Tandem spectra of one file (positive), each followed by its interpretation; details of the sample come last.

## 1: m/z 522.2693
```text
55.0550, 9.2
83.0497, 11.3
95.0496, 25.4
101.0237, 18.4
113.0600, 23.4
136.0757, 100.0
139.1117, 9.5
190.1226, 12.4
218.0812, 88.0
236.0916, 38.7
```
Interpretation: Tentatively osas#10, CC(CCCCCCC(=O)O)OC1OC(C)C(OC(=O)CCC(=O)NCC(O)c2ccc(O)cc2)CC1O or a related isomer (C27H41NO10, [M+H-H2O]+). Confidence 0.52. Elutes at 10.0 min.
Candidates, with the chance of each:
  20% osas#10, CC(CCCCCCC(=O)O)OC1OC(C)C(OC(=O)CCC(=O)NCC(O)c2ccc(O)cc2)CC1O as [M+H-H2O]+
  3% CC(CCCCCCC(=O)O)OC1OC(C)C(OC(=O)CCC(=O)NC=Cc2ccc(O)cc2)CC1O as [M+H]+ (in silico)
  77% other
Peak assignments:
  55.0550 C4H7+
  83.0497 C5H7O+
  95.0496 C6H7O+
  101.0237 C4H5O3+
  113.0600 C6H9O2+
  136.0757 C8H10NO+
  139.1117 C9H15O+
  190.1226 C12H16NO+
  218.0812 C12H12NO3+
  236.0916 C12H14NO4+

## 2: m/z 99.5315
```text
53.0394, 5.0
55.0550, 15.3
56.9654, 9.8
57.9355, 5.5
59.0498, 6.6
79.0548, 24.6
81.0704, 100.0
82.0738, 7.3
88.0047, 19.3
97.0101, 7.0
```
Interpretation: Formula: undetermined. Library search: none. Elutes at 9.6 min.

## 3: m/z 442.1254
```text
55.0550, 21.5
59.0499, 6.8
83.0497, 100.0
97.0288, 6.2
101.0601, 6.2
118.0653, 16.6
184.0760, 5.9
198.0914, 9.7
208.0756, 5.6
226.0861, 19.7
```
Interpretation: Tentatively CC=C(C)C(=O)OCC1OC(n2ccc3ccccc32)C(O)C(OP(=O)(O)O)C1O or a related isomer (C19H24NO9P, [M+H]+). Likely class: Indoles and derivatives. Confidence 0.52. Elutes at 10.5 min.
Candidates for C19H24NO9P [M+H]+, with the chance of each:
  32% CC=C(C)C(=O)OCC1OC(n2ccc3ccccc32)C(O)C(OP(=O)(O)O)C1O
  17% CC=C(C)C(=O)OC1C(OP(=O)(O)O)C(O)C(CO)OC1n1ccc2ccccc21
  51% other
Peak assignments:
  55.0550 C4H7+
  59.0499 C3H7O+
  83.0497 C5H7O+
  97.0288 C5H5O2+
  101.0601 C5H9O2+
  118.0653 C8H8N+
  184.0760 C12H10NO+
  198.0914 C13H12NO+
  208.0756 C14H10NO+
  226.0861 C14H12NO2+

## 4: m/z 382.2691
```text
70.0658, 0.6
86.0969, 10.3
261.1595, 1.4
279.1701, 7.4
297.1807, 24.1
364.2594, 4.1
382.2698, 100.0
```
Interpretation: Precursor loses H2O to 364.2594. Low-mass fragments fit 86.0969 C5H12N+. Formula: undetermined. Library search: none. Elutes at 9.0 min.

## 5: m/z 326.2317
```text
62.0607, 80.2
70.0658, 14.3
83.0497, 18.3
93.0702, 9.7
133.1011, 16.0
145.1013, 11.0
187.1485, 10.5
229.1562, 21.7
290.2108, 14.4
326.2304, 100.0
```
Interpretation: Precursor loses 2 H2O to 290.2108. Formula candidates: C18H32NO4+ (68% of fragment height). The first would be C18H31NO4 as [M+H]+. Assuming C18H32NO4+: fragments: 145.1013 C11H13+, 133.1011 C10H13+, 93.0702 C7H9+, 83.0497 C5H7O+, 70.0658 C4H8N+, 62.0607 C2H8NO+. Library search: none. Elutes at 9.5 min.

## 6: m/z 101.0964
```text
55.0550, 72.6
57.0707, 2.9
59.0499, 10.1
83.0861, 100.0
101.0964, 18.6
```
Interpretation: C6H13O+; most likely C6H12O as [M+H]+. No structure assigned. Confidence 0.74. Elutes at 10.4 min.
Peak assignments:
  55.0550 C4H7+ (loss of C2H6O)
  59.0499 C3H7O+ (loss of C3H6)
  83.0861 C6H11+ (loss of H2O)
  101.0964 C6H13O+ precursor

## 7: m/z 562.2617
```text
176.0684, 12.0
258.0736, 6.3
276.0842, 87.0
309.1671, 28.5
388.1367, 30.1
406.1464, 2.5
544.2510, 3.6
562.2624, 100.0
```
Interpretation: [M+Na]+ of C27H41NO10; best candidate, uncertain: osas#10, CC(CCCCCCC(=O)O)OC1OC(C)C(OC(=O)CCC(=O)NCC(O)c2ccc(O)cc2)CC1O. Likely class: Fatty Acyls. Confidence 0.55. Elutes at 10.0 min.
Candidates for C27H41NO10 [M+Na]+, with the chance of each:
  55% osas#10, CC(CCCCCCC(=O)O)OC1OC(C)C(OC(=O)CCC(=O)NCC(O)c2ccc(O)cc2)CC1O
  45% other
Peak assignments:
  176.0684 C8H11NNaO2+
  258.0736 C12H13NNaO4+
  276.0842 C12H15NNaO5+
  388.1367 C18H23NNaO7+
  562.2624 C27H41NNaO10+ precursor

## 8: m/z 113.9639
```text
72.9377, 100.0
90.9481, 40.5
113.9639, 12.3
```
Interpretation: Reads as iron adduct ion (FeC2H4NO+). Confidence 0.97. Elutes at 10.3 min.

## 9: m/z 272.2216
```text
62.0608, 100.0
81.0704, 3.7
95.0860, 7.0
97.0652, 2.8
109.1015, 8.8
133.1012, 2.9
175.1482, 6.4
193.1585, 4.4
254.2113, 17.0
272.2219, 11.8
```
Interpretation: C15H30NO3+; most likely C15H29NO3 as [M+H]+. No structure assigned. Confidence 0.86. Elutes at 9.8 min.
Candidates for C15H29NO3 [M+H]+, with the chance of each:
  14% CC(=O)CCCCCCCCCCC(=O)NCCO (in silico)
  86% other
Peak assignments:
  62.0608 C2H8NO+
  95.0860 C7H11+
  109.1015 C8H13+
  175.1482 C13H19+ (loss of C2H11NO3)
  193.1585 C13H21O+ (loss of C2H9NO2)
  254.2113 C15H28NO2+ (loss of H2O)
  272.2219 C15H30NO3+ precursor

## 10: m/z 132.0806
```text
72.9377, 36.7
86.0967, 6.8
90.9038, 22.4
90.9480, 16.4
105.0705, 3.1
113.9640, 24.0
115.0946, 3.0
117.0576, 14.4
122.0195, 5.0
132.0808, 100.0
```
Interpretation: Tentative composition C9H10N+. Elutes at 10.1 min.

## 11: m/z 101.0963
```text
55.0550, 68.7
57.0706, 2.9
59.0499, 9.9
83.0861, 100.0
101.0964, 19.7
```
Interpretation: C6H13O+; most likely C6H12O as [M+H]+. No structure assigned. Confidence 0.74. Elutes at 9.5 min.
Peak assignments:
  55.0550 C4H7+ (loss of C2H6O)
  59.0499 C3H7O+ (loss of C3H6)
  83.0861 C6H11+ (loss of H2O)
  101.0964 C6H13O+ precursor

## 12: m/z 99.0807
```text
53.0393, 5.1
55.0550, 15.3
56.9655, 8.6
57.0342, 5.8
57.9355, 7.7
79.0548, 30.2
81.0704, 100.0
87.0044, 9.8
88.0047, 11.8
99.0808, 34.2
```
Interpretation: C6H11O+; most likely C6H10O as [M+H]+. No structure assigned. Confidence 0.79. Elutes at 9.2 min.
Candidates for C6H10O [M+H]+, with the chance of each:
  10% Cyclohexanone, O=C1CCCCC1
  90% other
Peak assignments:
  53.0393 C4H5+ (loss of C2H6O)
  55.0550 C4H7+ (loss of C2H4O)
  57.0342 C3H5O+ (loss of C3H6)
  81.0704 C6H9+ (loss of H2O)
  99.0808 C6H11O+ precursor

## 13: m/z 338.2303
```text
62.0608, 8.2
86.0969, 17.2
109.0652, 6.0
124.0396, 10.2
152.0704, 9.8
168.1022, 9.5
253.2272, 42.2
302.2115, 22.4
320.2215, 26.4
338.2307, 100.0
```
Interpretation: C17H33NNaO4+; most likely C17H33NO4 as [M+Na]+. No structure assigned. Another ion of the same compound would help confirm this. Confidence 0.74. Elutes at 8.9 min.
Peak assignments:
  62.0608 C2H8NO+
  86.0969 C5H12N+
  109.0652 C7H9O+
  124.0396 C6H6NO2+
  152.0704 C8H10NO2+
  168.1022 C9H14NO2+
  320.2215 C17H31NNaO3+ (loss of H2O)
  338.2307 C17H33NNaO4+ precursor

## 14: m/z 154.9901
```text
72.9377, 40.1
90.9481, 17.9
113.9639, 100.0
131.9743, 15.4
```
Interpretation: Reads as inorganic or metal-containing ion. Confidence 0.80. Elutes at 10.5 min.

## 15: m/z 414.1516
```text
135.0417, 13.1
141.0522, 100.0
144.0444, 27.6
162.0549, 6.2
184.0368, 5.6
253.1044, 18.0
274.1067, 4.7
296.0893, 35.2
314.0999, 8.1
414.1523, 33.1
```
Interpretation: Low-mass fragments fit 144.0444 C9H6NO+. Formula: undetermined. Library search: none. Elutes at 10.0 min.

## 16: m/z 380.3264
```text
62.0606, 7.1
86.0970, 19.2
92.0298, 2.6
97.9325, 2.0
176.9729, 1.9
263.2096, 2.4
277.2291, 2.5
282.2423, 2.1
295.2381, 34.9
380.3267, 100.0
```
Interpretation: C22H42N3O2+; most likely C22H41N3O2 as [M+H]+. No structure assigned. Confidence 0.74. Elutes at 9.7 min.
Candidates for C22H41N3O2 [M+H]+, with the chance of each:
  17% C=C(C)C(=O)NCCCCCCCCCCC(=O)NCCN1CCCCC1
  83% other
Peak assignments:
  62.0606 C2H8NO+
  86.0970 C5H12N+
  277.2291 C17H29N2O+
  295.2381 C17H31N2O2+ (loss of C5H11N)
  380.3267 C22H42N3O2+ precursor

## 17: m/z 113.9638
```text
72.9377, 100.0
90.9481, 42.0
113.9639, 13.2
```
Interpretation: Reads as iron adduct ion (FeC2H4NO+). Confidence 0.97. Elutes at 9.8 min.

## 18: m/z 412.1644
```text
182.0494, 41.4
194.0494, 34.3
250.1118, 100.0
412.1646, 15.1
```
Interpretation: C17H26N5O5S+; most likely C17H25N5O5S as [M+H]+. No structure assigned. Likely class: Purine nucleosides. Confidence 0.88. Elutes at 9.8 min.
Candidates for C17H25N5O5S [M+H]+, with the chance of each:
  21% CSc1nc(NCC=C(C)C)c2ncn(C3OC(CO)C(O)C(O)C3O)c2n1 (in silico)
  79% other
Peak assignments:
  250.1118 C10H20NO4S+
  412.1646 C17H26N5O5S+ precursor

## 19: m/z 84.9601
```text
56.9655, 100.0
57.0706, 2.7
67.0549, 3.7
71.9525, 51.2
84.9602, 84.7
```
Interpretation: Reads as inorganic or metal-containing ion. Confidence 0.80. Elutes at 10.3 min.

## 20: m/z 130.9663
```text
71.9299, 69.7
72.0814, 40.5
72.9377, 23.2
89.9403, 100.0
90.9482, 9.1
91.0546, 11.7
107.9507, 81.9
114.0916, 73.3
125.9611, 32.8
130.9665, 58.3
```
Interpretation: Reads as iron adduct ion (FeC2H5NO2+). Confidence 0.97. Elutes at 9.9 min.

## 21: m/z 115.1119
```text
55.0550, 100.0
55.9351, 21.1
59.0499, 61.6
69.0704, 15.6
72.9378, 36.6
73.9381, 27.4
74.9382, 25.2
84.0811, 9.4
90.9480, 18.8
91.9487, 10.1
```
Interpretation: C7H15O+; most likely C7H14O as [M+H]+. No structure assigned. Confidence 0.85. Elutes at 9.6 min.
Candidates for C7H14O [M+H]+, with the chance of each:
  20% 5-Methyl-2-hexanone, CC(=O)CCC(C)C
  9% Heptanal, CCCCCCC=O
  6% 4-methyl-2-hexanone, CCC(C)CC(C)=O
  5% 3-Heptanone, CCCCC(=O)CC
  3% 5-Methylhexan-3-one, CCC(=O)CC(C)C
  57% other
Peak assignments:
  55.0550 C4H7+ (loss of C3H8O)
  59.0499 C3H7O+ (loss of C4H8)
  69.0704 C5H9+ (loss of C2H6O)

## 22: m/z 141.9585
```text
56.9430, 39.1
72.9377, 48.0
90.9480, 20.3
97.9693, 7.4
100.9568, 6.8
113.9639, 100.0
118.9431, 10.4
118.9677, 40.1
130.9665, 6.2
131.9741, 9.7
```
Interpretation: Reads as inorganic or metal-containing ion. Confidence 0.80. Elutes at 9.5 min.

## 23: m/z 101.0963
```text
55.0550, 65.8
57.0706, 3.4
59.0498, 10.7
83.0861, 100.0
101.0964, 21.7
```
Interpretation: C6H13O+; most likely C6H12O as [M+H]+. No structure assigned. Confidence 0.74. Elutes at 8.9 min.
Peak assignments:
  55.0550 C4H7+ (loss of C2H6O)
  59.0498 C3H7O+ (loss of C3H6)
  83.0861 C6H11+ (loss of H2O)
  101.0964 C6H13O+ precursor

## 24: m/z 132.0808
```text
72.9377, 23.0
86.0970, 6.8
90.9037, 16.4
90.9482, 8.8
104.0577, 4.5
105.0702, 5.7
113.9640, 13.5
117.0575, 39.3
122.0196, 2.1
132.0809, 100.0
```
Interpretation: Composition C9H10N+; not identified further. Elutes at 9.6 min.

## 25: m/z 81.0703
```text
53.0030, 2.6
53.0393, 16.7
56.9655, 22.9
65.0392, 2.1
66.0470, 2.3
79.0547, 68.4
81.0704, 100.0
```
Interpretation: Precursor loses C2H4 to 53.0393. Low-mass fragments fit 79.0547 C6H7+. Formula: undetermined. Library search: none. Elutes at 9.5 min.

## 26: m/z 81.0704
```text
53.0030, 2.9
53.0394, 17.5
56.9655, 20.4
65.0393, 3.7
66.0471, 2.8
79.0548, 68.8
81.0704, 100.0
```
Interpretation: Precursor loses C2H4 to 53.0394. Low-mass fragments fit 79.0548 C6H7+, 65.0393 C5H5+. Formula: undetermined. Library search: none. Elutes at 8.9 min.

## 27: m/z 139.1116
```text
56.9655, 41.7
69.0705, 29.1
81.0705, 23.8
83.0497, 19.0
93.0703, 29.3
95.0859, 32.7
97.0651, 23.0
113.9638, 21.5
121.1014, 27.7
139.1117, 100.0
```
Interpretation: Composition C9H15O+; not identified further. Confidence 1.00. Elutes at 9.2 min.
Peak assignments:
  69.0705 C5H9+ (loss of C4H6O)
  81.0705 C6H9+ (loss of C3H6O)
  83.0497 C5H7O+ (loss of C4H8)
  93.0703 C7H9+ (loss of C2H6O)
  95.0859 C7H11+ (loss of C2H4O)
  97.0651 C6H9O+ (loss of C3H6)
  121.1014 C9H13+ (loss of H2O)
  139.1117 C9H15O+ precursor

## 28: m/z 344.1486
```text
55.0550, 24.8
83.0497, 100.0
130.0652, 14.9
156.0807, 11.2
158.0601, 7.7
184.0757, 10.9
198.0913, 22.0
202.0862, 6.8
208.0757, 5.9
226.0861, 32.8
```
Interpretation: Tentative composition C19H22NO5+. Confidence 0.77. Elutes at 10.5 min.
Candidates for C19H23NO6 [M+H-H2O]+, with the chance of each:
  30% CC=C(C)C(=O)OCC1OC(n2ccc3ccccc32)C(O)C(O)C1O
  70% other
Peak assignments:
  55.0550 C4H7+
  83.0497 C5H7O+
  130.0652 C9H8N+
  156.0807 C11H10N+
  158.0601 C10H8NO+
  184.0757 C12H10NO+
  198.0913 C13H12NO+
  202.0862 C12H12NO2+
  208.0757 C14H10NO+
  226.0861 C14H12NO2+

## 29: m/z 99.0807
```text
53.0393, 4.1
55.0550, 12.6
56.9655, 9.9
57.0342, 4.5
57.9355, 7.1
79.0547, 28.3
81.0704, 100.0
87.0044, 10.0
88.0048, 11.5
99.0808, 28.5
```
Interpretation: C6H11O+; most likely C6H10O as [M+H]+. No structure assigned. Confidence 0.79. Elutes at 10.3 min.
Candidates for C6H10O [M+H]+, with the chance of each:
  10% Cyclohexanone, O=C1CCCCC1
  90% other
Peak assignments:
  53.0393 C4H5+ (loss of C2H6O)
  55.0550 C4H7+ (loss of C2H4O)
  57.0342 C3H5O+ (loss of C3H6)
  81.0704 C6H9+ (loss of H2O)
  99.0808 C6H11O+ precursor

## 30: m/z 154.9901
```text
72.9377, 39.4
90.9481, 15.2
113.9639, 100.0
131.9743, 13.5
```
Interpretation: Reads as inorganic or metal-containing ion. Confidence 0.80. Elutes at 9.2 min.

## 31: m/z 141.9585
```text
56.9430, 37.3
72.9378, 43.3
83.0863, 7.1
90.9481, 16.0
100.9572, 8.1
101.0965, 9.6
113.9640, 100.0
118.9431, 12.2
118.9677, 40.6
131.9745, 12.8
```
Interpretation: Reads as inorganic or metal-containing ion. Confidence 0.80. Elutes at 9.9 min.

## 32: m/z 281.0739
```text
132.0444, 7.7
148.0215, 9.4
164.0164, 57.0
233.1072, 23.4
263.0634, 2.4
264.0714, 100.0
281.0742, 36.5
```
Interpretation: C16H13N2OS+; most likely C16H12N2OS as [M+H]+. No structure assigned. Elutes at 9.6 min.

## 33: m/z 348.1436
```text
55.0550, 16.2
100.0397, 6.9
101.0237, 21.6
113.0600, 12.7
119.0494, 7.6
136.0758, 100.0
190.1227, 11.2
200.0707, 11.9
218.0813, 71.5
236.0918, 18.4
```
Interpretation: Tentative composition C18H22NO6+. Confidence 0.87. Elutes at 10.0 min.
Peak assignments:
  55.0550 C4H7+
  100.0397 C4H6NO2+
  101.0237 C4H5O3+
  113.0600 C6H9O2+
  119.0494 C8H7O+
  136.0758 C8H10NO+
  190.1227 C12H16NO+
  200.0707 C12H10NO2+
  218.0813 C12H12NO3+
  236.0918 C12H14NO4+

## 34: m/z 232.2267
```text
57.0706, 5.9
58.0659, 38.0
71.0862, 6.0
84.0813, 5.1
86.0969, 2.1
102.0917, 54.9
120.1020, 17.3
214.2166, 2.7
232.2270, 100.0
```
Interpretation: C13H30NO2+; most likely C13H29NO2 as [M+H]+. No structure assigned. Confidence 0.71. Elutes at 10.3 min.
Candidates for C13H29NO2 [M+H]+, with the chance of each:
  12% 2-[3-(2-ethylhexoxy)propylamino]ethanol, CCCCC(CC)COCCCNCCO
  88% other
Peak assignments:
  57.0706 C4H9+
  58.0659 C3H8N+
  71.0862 C5H11+
  84.0813 C5H10N+
  102.0917 C5H12NO+
  120.1020 C5H14NO2+
  214.2166 C13H28NO+ (loss of H2O)
  232.2270 C13H30NO2+ precursor

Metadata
Organism: Caenorhabditis elegans
MS platform: Q Exactive HF
This injection: method: MS2 acquisition: top5; material: spent medium (exo-metabolome); genotype: wild type (N2)
Title: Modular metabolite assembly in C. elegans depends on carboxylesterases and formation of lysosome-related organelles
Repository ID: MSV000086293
